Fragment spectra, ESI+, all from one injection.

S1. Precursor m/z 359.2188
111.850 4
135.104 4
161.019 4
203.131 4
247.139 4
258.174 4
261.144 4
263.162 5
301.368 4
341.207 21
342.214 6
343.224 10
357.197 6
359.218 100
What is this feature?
Neutral losses: H2O to 341.207. Best ion formula, uncertain: C20H32NaO4+. Retention time: 7.4 min.

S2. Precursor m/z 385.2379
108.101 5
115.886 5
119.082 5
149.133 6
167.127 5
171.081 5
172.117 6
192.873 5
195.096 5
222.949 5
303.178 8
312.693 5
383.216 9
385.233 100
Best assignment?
Best ion formula, uncertain: C22H34NaO4+. This scan alone may not settle the call. Retention time: 7.8 min.

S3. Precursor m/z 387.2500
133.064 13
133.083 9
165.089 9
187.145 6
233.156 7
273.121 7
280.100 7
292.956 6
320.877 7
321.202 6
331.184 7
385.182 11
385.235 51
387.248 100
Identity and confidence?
Neutral losses: C4H8 to 331.184. Best ion formula, uncertain: C22H36NaO4+. This scan alone may not settle the call. Retention time: 5.3 min.

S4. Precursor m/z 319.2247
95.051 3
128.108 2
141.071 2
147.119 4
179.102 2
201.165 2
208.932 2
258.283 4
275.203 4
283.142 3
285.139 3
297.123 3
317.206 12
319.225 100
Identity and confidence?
Best ion formula, uncertain: C20H31O3+. This scan alone may not settle the call. Retention time: 7.5 min.

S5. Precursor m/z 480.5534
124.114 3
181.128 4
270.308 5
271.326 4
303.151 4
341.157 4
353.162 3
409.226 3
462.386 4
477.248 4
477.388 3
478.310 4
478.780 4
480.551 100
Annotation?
Best ion formula, uncertain: C33H70N+. This scan alone may not settle the call. Retention time: 10.3 min.

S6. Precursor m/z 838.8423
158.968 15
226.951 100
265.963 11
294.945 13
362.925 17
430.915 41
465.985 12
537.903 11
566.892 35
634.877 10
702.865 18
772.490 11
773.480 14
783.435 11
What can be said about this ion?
Likely salt cluster ion: C12H8O20F6Na11+. This scan alone may not settle the call. Retention time: 10.8 min.

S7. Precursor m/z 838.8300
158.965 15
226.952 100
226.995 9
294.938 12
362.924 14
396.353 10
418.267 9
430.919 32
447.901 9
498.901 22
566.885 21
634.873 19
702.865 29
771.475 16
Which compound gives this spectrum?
Likely salt cluster ion: C12H8O20F6Na11+. This scan alone may not settle the call. Retention time: 11.3 min.

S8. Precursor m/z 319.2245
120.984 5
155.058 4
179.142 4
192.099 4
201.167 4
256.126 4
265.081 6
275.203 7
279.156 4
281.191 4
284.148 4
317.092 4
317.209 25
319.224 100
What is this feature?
Best ion formula, uncertain: C20H31O3+. This scan alone may not settle the call. Retention time: 7.4 min.

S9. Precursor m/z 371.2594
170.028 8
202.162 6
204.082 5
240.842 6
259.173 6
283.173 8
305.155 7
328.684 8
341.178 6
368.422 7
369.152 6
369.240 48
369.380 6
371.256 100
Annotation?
Best ion formula, uncertain: C22H36NaO3+. This ion alone may not settle the call. Retention time: 8.5 min.

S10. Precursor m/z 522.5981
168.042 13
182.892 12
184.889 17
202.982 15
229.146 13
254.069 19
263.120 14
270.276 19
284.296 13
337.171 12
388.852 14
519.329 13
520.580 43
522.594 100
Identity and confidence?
Best ion formula, uncertain: C36H76N+. Much of the strong signal is not assigned to this ion. Retention time: 10.4 min.

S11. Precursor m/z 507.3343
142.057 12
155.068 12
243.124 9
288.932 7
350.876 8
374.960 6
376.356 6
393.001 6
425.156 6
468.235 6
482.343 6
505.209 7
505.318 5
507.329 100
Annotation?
Best ion formula, uncertain: C29H47O7+. This scan alone may not settle the call. Retention time: 6.4 min.

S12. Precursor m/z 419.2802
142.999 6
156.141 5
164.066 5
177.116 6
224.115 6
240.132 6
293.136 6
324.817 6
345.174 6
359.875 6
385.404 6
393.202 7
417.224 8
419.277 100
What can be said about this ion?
Best ion formula, uncertain: C23H40NaO5+. This ion alone may not settle the call. Retention time: 6.4 min.

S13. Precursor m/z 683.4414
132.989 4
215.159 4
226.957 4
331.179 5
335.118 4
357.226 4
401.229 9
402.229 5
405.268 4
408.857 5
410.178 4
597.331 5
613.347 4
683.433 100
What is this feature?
Best ion formula, uncertain: C35H64NaO11+. This ion alone may not settle the call. Retention time: 6.2 min.

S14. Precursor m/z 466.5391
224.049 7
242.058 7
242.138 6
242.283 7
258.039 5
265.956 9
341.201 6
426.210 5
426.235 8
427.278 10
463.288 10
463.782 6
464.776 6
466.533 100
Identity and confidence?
Best ion formula, uncertain: C32H68N+. This scan alone may not settle the call. Retention time: 10.3 min.

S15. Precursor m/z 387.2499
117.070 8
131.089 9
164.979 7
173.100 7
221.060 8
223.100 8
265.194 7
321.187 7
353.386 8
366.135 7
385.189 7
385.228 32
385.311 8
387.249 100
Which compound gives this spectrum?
Best ion formula, uncertain: C22H36NaO4+. This scan alone may not settle the call. Retention time: 5.3 min.

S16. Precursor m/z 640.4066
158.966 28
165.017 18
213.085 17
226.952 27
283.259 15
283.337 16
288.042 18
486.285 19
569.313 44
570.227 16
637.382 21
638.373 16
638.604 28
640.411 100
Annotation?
Best ion formula, uncertain: C33H60NaO10+. The selected precursor is its M+1 isotope peak. Retention time: 11.6 min.

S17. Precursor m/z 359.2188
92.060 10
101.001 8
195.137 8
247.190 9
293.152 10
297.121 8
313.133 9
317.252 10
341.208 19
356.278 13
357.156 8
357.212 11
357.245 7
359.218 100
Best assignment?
Neutral losses: H2O to 341.208. Best ion formula, uncertain: C20H32NaO4+. This scan alone may not settle the call. Retention time: 7.4 min.

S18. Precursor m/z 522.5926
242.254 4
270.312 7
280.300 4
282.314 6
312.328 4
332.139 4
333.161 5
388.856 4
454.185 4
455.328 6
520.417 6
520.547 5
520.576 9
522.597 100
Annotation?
Best ion formula, uncertain: C36H76N+. This scan alone may not settle the call. Retention time: 11.8 min.

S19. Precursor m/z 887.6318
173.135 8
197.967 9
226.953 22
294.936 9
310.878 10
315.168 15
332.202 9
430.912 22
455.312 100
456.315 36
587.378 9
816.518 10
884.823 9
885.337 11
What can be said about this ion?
Best ion formula, uncertain: C54H88NaO8+. This scan alone may not settle the call. Much of the strong signal is not assigned to this ion. Retention time: 11.1 min.

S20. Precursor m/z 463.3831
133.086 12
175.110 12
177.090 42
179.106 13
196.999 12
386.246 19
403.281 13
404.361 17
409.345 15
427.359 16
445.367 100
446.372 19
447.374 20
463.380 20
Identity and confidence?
Neutral losses: 2 H2O to 427.359. Best ion formula, uncertain: C29H51O4+. This scan alone may not settle the call. Retention time: 9.2 min.

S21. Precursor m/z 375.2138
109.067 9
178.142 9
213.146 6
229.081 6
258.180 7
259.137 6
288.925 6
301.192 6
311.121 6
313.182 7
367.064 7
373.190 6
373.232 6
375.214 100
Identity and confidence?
Best ion formula, uncertain: C20H32NaO5+. This scan alone may not settle the call. Retention time: 5.3 min.

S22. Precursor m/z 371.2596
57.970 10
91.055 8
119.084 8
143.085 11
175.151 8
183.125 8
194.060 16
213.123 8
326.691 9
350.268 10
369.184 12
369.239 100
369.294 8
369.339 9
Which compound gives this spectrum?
Best ion formula, uncertain: C22H36NaO3+. This ion alone may not settle the call. Retention time: 8.5 min.

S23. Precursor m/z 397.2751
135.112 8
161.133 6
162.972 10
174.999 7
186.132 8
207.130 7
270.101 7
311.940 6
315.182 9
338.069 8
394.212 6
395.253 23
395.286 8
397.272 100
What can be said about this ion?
Best ion formula, uncertain: C24H38NaO3+. This ion alone may not settle the call. Retention time: 8.9 min.

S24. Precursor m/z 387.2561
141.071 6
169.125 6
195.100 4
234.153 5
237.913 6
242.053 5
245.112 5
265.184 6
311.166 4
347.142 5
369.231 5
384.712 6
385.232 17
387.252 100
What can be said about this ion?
Best ion formula, uncertain: C24H35O4+. This scan alone may not settle the call. Retention time: 6.1 min.

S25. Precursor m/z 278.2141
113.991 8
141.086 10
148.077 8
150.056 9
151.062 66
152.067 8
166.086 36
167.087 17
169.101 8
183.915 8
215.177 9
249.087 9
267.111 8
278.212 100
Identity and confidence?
[M+H]+ of C17H27NO2; a weak lead is 2-Ethylhexyl 4-(dimethylamino)benzoate, CCCCC(CC)COC(=O)c1ccc(N(C)C)cc1 or something close to it. Retention time: 7.9 min.
Possible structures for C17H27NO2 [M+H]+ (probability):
  2-Ethylhexyl 4-(dimethylamino)benzoate, CCCCC(CC)COC(=O)c1ccc(N(C)C)cc1 (34%)
  Terbucarb, CNC(=O)Oc1c(C(C)(C)C)cc(C)cc1C(C)(C)C (4%)
  octyl 4-(dimethylamino)benzoate, CCCCCCCCOC(=O)c1ccc(N(C)C)cc1 (3%)
  something else (59%)

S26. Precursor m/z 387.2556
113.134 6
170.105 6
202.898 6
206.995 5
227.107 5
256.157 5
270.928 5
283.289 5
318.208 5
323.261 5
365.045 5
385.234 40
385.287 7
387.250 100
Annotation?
Best ion formula, uncertain: C24H35O4+. This scan alone may not settle the call. Retention time: 6.1 min.

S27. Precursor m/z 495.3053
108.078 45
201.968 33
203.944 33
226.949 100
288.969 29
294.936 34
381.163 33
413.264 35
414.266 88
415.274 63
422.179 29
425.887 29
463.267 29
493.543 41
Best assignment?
Best ion formula, uncertain: C29H45NaO3P+. This ion alone may not settle the call. Retention time: 10.2 min.

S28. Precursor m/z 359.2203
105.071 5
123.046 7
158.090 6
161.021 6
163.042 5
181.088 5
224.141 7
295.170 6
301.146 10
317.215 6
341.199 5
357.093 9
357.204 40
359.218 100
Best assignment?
Best ion formula, uncertain: C20H32NaO4+. This ion alone may not settle the call. Retention time: 7.0 min.

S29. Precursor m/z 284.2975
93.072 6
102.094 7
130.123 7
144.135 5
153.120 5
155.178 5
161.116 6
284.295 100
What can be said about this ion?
C18H38NO+; most likely C18H37NO as [M+H]+. No structure assigned. Retention time: 9.0 min.

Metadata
Source: Cyanobacteria
Mass spectrometer: maXis
Preparation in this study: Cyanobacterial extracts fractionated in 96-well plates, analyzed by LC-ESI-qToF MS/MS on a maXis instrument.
Sample: method: LC-ESI-qToF MS/MS, maXis
Dataset: Cyanobacteria
Accession: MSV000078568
